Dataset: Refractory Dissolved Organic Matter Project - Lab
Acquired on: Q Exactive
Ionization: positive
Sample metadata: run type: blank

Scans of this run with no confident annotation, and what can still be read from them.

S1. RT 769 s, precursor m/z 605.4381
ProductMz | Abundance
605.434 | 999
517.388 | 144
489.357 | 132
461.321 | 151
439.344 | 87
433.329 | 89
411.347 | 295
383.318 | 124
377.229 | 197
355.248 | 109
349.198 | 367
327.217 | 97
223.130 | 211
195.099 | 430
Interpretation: No confident formula. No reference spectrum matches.

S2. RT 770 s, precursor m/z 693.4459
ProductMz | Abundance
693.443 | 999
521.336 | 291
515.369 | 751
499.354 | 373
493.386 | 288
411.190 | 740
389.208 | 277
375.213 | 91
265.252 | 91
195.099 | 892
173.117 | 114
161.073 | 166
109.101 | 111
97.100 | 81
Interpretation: Low-mass fragments fit 173.117 C9H17O3+, 109.101 C8H13+. Formula candidates: C37H67NaO8P+ (84% of fragment height). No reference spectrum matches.

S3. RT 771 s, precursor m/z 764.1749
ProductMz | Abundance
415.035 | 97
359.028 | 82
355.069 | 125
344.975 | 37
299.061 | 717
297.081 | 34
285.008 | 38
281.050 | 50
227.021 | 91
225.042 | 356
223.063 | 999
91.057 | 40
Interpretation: Likely siloxane background ion. Estimated probability 0.95.

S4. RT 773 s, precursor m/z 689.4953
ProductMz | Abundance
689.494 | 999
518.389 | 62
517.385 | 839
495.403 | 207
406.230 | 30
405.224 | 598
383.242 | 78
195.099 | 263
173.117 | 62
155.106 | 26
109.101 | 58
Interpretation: Ion formula probably C39H70NaO8+.
Assigned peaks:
m/z 689.494 precursor
m/z 517.385 C30H54NaO5+ loss of C9H16O3
m/z 495.403 C30H55O5+ loss of C9H15NaO3
m/z 405.224 C21H34NaO6+
m/z 383.242 C21H35O6+
m/z 195.099 C9H16NaO3+
m/z 173.117 C9H17O3+
m/z 109.101 C8H13+

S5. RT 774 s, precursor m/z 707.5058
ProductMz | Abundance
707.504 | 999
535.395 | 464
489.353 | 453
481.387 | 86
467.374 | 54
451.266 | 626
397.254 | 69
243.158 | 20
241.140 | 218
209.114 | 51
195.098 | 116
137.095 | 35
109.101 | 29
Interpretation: Likely formula C39H72O9 ([M+Na]+, ion C39H72NaO9+). Estimated probability 0.83.
Assigned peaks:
m/z 707.504 precursor
m/z 535.395 C30H56NaO6+ loss of C9H16O3
m/z 489.353 C28H50NaO5+
m/z 481.387 C29H53O5+
m/z 451.266 C23H40NaO7+
m/z 397.254 C20H38NaO6+
m/z 241.140 C11H22NaO4+
m/z 209.114 C10H18NaO3+
m/z 195.098 C9H16NaO3+
m/z 137.095 C9H13O+
m/z 109.101 C8H13+

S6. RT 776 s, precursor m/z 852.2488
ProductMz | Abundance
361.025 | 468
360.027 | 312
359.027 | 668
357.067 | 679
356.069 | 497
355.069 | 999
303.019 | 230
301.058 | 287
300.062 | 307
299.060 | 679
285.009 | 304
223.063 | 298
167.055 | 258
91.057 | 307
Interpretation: Likely siloxane background ion. Estimated probability 0.95.

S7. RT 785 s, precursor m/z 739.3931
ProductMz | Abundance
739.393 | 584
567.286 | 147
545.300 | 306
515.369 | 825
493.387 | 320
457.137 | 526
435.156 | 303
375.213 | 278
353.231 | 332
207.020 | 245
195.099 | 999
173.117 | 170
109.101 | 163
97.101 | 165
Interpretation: Low-mass fragments fit 173.117 C9H17O3+, 109.101 C8H13+, 97.101 C7H13+. No confident formula. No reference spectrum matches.

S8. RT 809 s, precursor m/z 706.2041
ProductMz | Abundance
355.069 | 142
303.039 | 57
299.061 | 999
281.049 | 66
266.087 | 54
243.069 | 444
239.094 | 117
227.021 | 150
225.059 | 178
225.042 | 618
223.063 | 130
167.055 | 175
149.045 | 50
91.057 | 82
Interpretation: Likely siloxane background ion. Estimated probability 0.95.

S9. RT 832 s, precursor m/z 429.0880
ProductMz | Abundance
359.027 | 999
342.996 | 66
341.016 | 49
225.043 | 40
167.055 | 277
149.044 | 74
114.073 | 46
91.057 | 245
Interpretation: Likely siloxane background ion. Estimated probability 0.95.

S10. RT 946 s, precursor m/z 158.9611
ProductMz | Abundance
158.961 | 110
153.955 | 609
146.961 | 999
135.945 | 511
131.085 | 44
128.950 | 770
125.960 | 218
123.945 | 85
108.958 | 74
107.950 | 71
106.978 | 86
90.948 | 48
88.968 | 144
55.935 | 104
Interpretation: Likely inorganic or metal-containing ion. Estimated probability 0.80.
